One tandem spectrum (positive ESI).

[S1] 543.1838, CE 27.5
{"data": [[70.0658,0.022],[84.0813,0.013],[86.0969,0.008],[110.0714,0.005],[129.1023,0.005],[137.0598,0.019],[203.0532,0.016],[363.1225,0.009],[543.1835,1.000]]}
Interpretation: Mass differences fit C6H12O6 to 363.1225. Fragments with one fitting formula: 129.1023 C6H13N2O+, 110.0714 C5H8N3+, 86.0969 C5H12N+, 84.0813 C5H10N+. Often a marker: 110.0714 (histidine immonium), 86.0969 (leucine or isoleucine immonium), 84.0813 (lysine or pipecolate immonium); isomers are possible.

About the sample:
Study organism: Passiflora edulis
Mass spectrometer: Q Exactive
Title: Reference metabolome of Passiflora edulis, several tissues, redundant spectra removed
